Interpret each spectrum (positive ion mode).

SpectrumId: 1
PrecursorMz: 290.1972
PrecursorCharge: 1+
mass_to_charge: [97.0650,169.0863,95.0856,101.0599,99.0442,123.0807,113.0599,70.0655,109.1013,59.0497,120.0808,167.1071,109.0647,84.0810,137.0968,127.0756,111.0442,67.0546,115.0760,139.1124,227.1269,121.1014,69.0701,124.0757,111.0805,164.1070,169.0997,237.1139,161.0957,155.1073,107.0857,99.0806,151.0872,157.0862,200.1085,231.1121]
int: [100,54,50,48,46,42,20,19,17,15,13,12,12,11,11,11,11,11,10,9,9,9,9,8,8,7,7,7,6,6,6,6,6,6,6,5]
Ion C14H28NO5+, likely [M+NH4]+ of C14H24O5; structure open. RT 194 s.
Annotated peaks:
- 161.0957 C11H13O+
- 157.0862 C8H13O3+
- 155.1073 C9H15O2+
- 139.1124 C9H15O+
- 137.0968 C9H13O+
- 127.0756 C7H11O2+
- 123.0807 C8H11O+
- 121.1014 C9H13+
- 115.0760 C6H11O2+
- 113.0599 C6H9O2+
- 111.0805 C7H11O+
- 111.0442 C6H7O2+
- 109.1013 C8H13+
- 109.0647 C7H9O+
- 107.0857 C8H11+
- 101.0599 C5H9O2+
- 99.0806 C6H11O+
- 99.0442 C5H7O2+
- 97.0650 C6H9O+
- 95.0856 C7H11+
- 69.0701 C5H9+
- 67.0546 C5H7+
- 59.0497 C3H7O+

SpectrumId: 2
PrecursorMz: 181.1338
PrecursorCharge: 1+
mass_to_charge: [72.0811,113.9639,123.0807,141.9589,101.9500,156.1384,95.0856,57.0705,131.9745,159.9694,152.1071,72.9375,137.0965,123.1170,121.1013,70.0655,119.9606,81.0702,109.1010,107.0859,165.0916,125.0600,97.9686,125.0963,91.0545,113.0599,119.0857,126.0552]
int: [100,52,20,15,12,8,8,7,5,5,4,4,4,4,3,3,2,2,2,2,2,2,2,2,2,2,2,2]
Ion C10H17N2O+, likely [M+H]+ of C10H16N2O; structure open. RT 197 s.
Annotated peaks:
- 152.1071 C9H14NO+ (loss of CH3N)
- 137.0965 C9H13O+ (loss of CH4N2)
- 123.0807 C8H11O+ (loss of C2H6N2)
- 95.0856 C7H11+ (loss of C3H6N2O)
- 72.0811 C4H10N+
- 57.0705 C4H9+

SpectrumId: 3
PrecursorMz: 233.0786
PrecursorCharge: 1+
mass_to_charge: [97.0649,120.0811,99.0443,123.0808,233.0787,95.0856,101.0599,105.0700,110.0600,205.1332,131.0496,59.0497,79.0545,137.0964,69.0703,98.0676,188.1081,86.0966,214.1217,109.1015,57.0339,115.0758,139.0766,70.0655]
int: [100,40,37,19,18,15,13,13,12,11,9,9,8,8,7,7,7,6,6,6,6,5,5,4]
Fragments with one fitting formula: 137.0964 C9H13O+, 123.0808 C8H11O+, 115.0758 C6H11O2+, 110.0600 C6H8NO+, 109.1015 C8H13+, 105.0700 C8H9+, 101.0599 C5H9O2+, 99.0443 C5H7O2+, 97.0649 C6H9O+, 95.0856 C7H11+, 86.0966 C5H12N+, 79.0545 C6H7+, 69.0703 C5H9+, 59.0497 C3H7O+, 57.0339 C3H5O+. RT 194 s.

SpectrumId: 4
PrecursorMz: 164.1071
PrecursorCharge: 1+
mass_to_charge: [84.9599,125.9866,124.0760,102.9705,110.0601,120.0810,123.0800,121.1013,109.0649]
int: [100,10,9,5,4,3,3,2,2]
Tentative composition C10H14NO+. Possibly formed in the source. Some main peaks are unassigned, so the spectrum may be mixed. RT 196 s.

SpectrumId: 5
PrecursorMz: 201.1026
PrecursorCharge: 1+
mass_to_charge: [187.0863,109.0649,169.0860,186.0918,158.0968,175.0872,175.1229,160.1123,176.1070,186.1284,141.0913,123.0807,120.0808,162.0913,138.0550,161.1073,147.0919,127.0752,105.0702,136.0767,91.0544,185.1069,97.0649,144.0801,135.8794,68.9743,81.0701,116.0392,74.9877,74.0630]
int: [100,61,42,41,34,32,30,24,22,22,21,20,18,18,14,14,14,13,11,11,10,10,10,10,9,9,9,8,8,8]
Tentative composition C12H13N2O+. RT 193 s.
Annotated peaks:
- 187.0863 C11H11N2O+ (loss of CH2)
- 175.0872 C10H11N2O+ (loss of C2H2)
- 162.0913 C10H12NO+ (loss of C2HN)
- 158.0968 C11H12N+ (loss of HNCO)
- 147.0919 C9H11N2+ (loss of C3H2O)
- 136.0767 C8H10NO+ (loss of C4H3N)
- 123.0807 C8H11O+ (loss of C4H2N2)
- 120.0808 C8H10N+ (loss of C4H3NO)
- 109.0649 C7H9O+ (loss of C5H4N2)
- 105.0702 C8H9+ (loss of C4H4N2O)
- 97.0649 C6H9O+
- 91.0544 C7H7+
- 81.0701 C6H9+

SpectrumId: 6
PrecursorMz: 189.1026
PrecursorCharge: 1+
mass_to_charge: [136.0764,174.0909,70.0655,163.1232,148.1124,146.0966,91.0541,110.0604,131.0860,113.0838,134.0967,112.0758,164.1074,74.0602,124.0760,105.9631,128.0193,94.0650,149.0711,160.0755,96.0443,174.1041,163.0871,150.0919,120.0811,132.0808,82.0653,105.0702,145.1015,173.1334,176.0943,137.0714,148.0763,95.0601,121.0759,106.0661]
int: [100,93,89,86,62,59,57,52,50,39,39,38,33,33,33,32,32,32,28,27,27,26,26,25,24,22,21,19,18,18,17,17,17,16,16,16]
The ion is C11H13N2O+. This scan alone may not settle the call. RT 203 s.
Annotated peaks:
- 163.0871 C9H11N2O+ (loss of C2H2)
- 160.0755 C10H10NO+ (loss of CH3N)
- 150.0919 C9H12NO+ (loss of C2HN)
- 149.0711 C8H9N2O+ (loss of C3H4)
- 148.0763 C9H10NO+ (loss of C2H3N)
- 146.0966 C10H12N+ (loss of HNCO)
- 137.0714 C7H9N2O+ (loss of C4H4)
- 136.0764 C8H10NO+ (loss of C3H3N)
- 134.0967 C9H12N+ (loss of C2HNO)
- 132.0808 C9H10N+ (loss of C2H3NO)
- 131.0860 C10H11+ (loss of CH2N2O)
- 124.0760 C7H10NO+ (loss of C4H3N)
- 121.0759 C7H9N2+ (loss of C4H4O)
- 120.0811 C8H10N+ (loss of C3H3NO)
- 112.0758 C6H10NO+ (loss of C5H3N)
- 110.0604 C6H8NO+ (loss of C5H5N)
- 106.0661 C7H8N+ (loss of C4H5NO)
- 105.0702 C8H9+ (loss of C3H4N2O)
- 96.0443 C5H6NO+ (loss of C6H7N)
- 95.0601 C5H7N2+ (loss of C6H6O)
- 94.0650 C6H8N+ (loss of C5H5NO)
- 91.0541 C7H7+ (loss of C4H6N2O)
- 82.0653 C5H8N+
- 74.0602 C3H8NO+
- 70.0655 C4H8N+

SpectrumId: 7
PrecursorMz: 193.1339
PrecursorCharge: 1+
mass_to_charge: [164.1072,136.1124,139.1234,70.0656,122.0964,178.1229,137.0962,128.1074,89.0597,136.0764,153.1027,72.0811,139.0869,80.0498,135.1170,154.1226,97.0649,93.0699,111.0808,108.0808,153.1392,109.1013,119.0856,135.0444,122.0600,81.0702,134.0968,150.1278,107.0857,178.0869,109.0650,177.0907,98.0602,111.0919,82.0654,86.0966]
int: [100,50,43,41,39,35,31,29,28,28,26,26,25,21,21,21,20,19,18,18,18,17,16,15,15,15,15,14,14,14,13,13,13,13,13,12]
Tentative composition C11H17N2O+. RT 195 s.
Annotated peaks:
- 164.1072 C10H14NO+ (loss of CH3N)
- 154.1226 C9H16NO+ (loss of C2HN)
- 153.1027 C8H13N2O+ (loss of C3H4)
- 150.1278 C10H16N+ (loss of HNCO)
- 139.1234 C8H15N2+ (loss of C3H2O)
- 139.0869 C7H11N2O+ (loss of C4H6)
- 137.0962 C9H13O+ (loss of C2H4N2)
- 136.1124 C9H14N+ (loss of C2H3NO)
- 136.0764 C8H10NO+ (loss of C3H7N)
- 135.1170 C10H15+ (loss of CH2N2O)
- 134.0968 C9H12N+ (loss of C2H5NO)
- 128.1074 C7H14NO+ (loss of C4H3N)
- 122.0964 C8H12N+ (loss of C3H5NO)
- 122.0600 C7H8NO+ (loss of C4H9N)
- 119.0856 C9H11+ (loss of C2H6N2O)
- 111.0919 C6H11N2+ (loss of C5H6O)
- 111.0808 C7H11O+ (loss of C4H6N2)
- 109.1013 C8H13+ (loss of C3H4N2O)
- 109.0650 C7H9O+ (loss of C4H8N2)
- 108.0808 C7H10N+ (loss of C4H7NO)
- 107.0857 C8H11+ (loss of C3H6N2O)
- 98.0602 C5H8NO+ (loss of C6H9N)
- 97.0649 C6H9O+ (loss of C5H8N2)
- 93.0699 C7H9+
- 86.0966 C5H12N+
- 82.0654 C5H8N+
- 81.0702 C6H9+
- 80.0498 C5H6N+
- 72.0811 C4H10N+
- 70.0656 C4H8N+

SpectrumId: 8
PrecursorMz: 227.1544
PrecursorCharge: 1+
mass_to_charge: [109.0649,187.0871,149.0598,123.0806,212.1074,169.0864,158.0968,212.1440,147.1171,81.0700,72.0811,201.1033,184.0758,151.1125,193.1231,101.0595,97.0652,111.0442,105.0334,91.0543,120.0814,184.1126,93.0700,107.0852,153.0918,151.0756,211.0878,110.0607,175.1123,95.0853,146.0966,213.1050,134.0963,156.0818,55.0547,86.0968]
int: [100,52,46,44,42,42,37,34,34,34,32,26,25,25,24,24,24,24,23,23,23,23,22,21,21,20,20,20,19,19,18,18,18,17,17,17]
Tentative composition C15H19N2+. This scan alone may not settle the call. Some main peaks are unassigned, so the spectrum may be mixed. RT 196 s.

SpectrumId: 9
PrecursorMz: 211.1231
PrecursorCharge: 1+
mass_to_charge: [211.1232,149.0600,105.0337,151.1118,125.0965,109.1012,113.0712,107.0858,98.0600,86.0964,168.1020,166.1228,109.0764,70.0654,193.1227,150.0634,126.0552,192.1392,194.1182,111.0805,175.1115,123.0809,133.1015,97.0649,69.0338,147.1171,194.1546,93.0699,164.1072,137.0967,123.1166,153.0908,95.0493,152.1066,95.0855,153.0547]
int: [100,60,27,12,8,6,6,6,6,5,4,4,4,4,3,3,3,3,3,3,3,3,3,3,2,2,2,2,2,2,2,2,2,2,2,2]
Tentative composition C14H15N2+. This spectrum alone may not be enough to confirm it. RT 196 s.

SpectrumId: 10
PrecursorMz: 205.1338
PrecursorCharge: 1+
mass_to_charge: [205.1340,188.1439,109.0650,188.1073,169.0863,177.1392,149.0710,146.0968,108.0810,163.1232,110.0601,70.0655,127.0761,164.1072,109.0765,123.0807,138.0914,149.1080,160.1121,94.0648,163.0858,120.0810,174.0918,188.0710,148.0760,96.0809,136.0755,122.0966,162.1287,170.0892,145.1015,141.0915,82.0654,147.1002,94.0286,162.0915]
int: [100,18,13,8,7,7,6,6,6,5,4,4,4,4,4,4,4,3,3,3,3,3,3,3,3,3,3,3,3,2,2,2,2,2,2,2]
The ion is C12H17N2O+. RT 202 s.
Annotated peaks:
- 205.1340 C12H17N2O+ precursor
- 188.1073 C12H14NO+ (loss of NH3)
- 177.1392 C11H17N2+ (loss of CO)
- 174.0918 C11H12NO+ (loss of CH5N)
- 164.1072 C10H14NO+ (loss of C2H3N)
- 163.1232 C10H15N2+ (loss of C2H2O)
- 162.1287 C11H16N+ (loss of HNCO)
- 162.0915 C10H12NO+ (loss of C2H5N)
- 160.1121 C11H14N+ (loss of CH3NO)
- 149.1080 C9H13N2+ (loss of C3H4O)
- 149.0710 C8H9N2O+ (loss of C4H8)
- 148.0760 C9H10NO+ (loss of C3H7N)
- 146.0968 C10H12N+ (loss of C2H5NO)
- 145.1015 C11H13+ (loss of CH4N2O)
- 138.0914 C8H12NO+ (loss of C4H5N)
- 136.0755 C8H10NO+ (loss of C4H7N)
- 123.0807 C8H11O+ (loss of C4H6N2)
- 122.0966 C8H12N+ (loss of C4H5NO)
- 120.0810 C8H10N+ (loss of C4H7NO)
- 110.0601 C6H8NO+ (loss of C6H9N)
- 109.0765 C6H9N2+ (loss of C6H8O)
- 109.0650 C7H9O+ (loss of C5H8N2)
- 108.0810 C7H10N+ (loss of C5H7NO)
- 96.0809 C6H10N+
- 94.0648 C6H8N+
- 94.0286 C5H4NO+
- 82.0654 C5H8N+
- 70.0655 C4H8N+

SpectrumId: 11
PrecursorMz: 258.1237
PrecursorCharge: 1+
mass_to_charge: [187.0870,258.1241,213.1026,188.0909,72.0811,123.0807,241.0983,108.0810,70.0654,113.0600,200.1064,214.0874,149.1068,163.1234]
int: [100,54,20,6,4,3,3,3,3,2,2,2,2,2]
Ion C14H16N3O2+, likely [M+H]+ of C14H15N3O2; structure open. This scan alone may not settle the call. RT 203 s.
Annotated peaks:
- 258.1241 C14H16N3O2+ precursor
- 213.1026 C13H13N2O+ (loss of CH3NO)
- 187.0870 C11H11N2O+ (loss of C3H5NO)
- 72.0811 C4H10N+

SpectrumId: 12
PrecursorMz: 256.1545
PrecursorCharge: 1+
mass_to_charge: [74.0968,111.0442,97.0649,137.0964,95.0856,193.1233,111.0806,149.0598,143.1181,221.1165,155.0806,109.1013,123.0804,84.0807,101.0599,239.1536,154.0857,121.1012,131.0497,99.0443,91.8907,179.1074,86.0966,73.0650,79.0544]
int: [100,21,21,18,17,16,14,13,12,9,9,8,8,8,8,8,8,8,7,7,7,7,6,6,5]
Tentative composition C13H22NO4+. This ion alone may not settle the call. RT 194 s.
Annotated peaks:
- 193.1233 C12H17O2+ (loss of CH5NO2)
- 179.1074 C11H15O2+ (loss of C2H7NO2)
- 154.0857 C8H12NO2+
- 137.0964 C9H13O+
- 131.0497 C9H7O+
- 123.0804 C8H11O+
- 121.1012 C9H13+
- 111.0806 C7H11O+
- 111.0442 C6H7O2+
- 109.1013 C8H13+
- 101.0599 C5H9O2+
- 99.0443 C5H7O2+
- 97.0649 C6H9O+
- 95.0856 C7H11+
- 79.0544 C6H7+
- 73.0650 C4H9O+

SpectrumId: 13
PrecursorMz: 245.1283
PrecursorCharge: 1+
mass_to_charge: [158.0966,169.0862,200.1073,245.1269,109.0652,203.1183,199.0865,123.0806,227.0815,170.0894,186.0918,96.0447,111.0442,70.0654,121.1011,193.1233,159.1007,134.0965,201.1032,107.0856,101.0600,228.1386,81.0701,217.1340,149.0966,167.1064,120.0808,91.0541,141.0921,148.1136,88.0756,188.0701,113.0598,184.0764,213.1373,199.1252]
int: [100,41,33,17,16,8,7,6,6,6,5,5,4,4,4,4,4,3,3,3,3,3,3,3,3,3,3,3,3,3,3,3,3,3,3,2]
Tentative composition C14H17N2O2+. This ion alone may not settle the call. RT 196 s.
Annotated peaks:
- 245.1269 C14H17N2O2+ precursor
- 203.1183 C12H15N2O+ (loss of C2H2O)
- 200.1073 C13H14NO+ (loss of CH3NO)
- 199.0865 C12H11N2O+ (loss of C2H6O)
- 186.0918 C12H12NO+ (loss of C2H5NO)
- 158.0966 C11H12N+ (loss of C3H5NO2)
- 123.0806 C8H11O+
- 121.1011 C9H13+
- 111.0442 C6H7O2+
- 109.0652 C7H9O+
- 96.0447 C5H6NO+
- 70.0654 C4H8N+

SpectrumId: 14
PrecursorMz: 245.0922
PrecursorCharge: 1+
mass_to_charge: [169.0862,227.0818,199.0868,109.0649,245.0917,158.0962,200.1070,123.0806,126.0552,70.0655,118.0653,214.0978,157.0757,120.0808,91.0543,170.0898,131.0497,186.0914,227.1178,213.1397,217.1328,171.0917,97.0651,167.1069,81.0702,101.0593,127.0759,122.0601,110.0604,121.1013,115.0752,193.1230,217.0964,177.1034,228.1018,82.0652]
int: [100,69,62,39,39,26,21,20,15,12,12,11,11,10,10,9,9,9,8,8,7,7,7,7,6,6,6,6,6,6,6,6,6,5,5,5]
Ion C13H13N2O3+, likely [M+H]+ of C13H12N2O3; structure open. RT 199 s.
Annotated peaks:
- 245.0917 C13H13N2O3+ precursor
- 227.0818 C13H11N2O2+ (loss of H2O)
- 199.0868 C12H11N2O+ (loss of CH2O2)
- 186.0914 C12H12NO+ (loss of CHNO2)
- 158.0962 C11H12N+ (loss of C2HNO3)
- 157.0757 C10H9N2+ (loss of C3H4O3)
- 131.0497 C9H7O+
- 126.0552 C6H8NO2+
- 122.0601 C7H8NO+
- 120.0808 C8H10N+
- 118.0653 C8H8N+
- 110.0604 C6H8NO+
- 109.0649 C7H9O+
- 101.0593 C5H9O2+
- 97.0651 C6H9O+
- 91.0543 C7H7+
- 82.0652 C5H8N+
- 81.0702 C6H9+
- 70.0655 C4H8N+

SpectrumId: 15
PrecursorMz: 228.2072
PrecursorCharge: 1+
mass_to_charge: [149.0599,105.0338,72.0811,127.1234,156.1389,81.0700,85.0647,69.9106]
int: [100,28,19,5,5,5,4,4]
Tentative composition C12H26N3O+. This scan alone may not settle the call. RT 193 s.

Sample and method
Species: Homo sapiens
Acquired on: Q Exactive
Study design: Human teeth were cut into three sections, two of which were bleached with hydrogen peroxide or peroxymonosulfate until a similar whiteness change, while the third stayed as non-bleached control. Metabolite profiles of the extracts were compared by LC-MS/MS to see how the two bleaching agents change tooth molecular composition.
Material: tooth crown (enamel and dentin)
Method: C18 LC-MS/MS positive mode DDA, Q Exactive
Treatment: hydrogen peroxide bleaching
Dataset: phase 3 300 human teeth samples
Repository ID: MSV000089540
